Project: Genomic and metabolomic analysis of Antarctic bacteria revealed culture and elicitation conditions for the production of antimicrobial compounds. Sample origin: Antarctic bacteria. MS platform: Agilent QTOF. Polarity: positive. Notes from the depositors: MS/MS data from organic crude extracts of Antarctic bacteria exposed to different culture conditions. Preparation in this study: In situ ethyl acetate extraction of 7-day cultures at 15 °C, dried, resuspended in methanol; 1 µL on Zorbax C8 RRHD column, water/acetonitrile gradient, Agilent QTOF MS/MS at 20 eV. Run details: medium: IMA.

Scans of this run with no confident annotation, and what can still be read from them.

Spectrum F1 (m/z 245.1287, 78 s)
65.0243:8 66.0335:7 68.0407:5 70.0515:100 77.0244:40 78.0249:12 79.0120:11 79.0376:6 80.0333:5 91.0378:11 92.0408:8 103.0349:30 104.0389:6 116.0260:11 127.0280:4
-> C14H17N2O2+; most likely C14H16N2O2 as [M+H]+. No structure assigned. A better scan would help confirm this.

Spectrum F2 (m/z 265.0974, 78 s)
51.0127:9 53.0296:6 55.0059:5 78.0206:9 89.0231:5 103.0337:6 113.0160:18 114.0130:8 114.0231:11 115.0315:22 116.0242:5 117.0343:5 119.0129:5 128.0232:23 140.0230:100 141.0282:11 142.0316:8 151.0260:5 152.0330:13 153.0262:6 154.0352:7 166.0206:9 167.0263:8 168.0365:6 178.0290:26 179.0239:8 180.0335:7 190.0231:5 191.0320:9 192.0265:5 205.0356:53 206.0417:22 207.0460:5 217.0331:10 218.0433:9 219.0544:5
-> Tentative composition C16H13N2O2+. A better scan would help confirm this. Some main peaks are unassigned, so the spectrum may be mixed.

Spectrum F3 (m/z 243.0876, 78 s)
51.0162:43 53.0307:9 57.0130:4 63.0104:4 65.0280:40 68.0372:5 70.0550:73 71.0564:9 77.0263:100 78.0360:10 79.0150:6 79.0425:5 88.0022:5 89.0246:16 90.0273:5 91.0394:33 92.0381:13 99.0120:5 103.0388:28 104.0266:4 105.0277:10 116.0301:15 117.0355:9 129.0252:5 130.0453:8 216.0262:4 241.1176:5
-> Composition C12H11N4O2+; not identified further. A better scan would help confirm this. Some main peaks are unassigned, so the spectrum may be mixed.
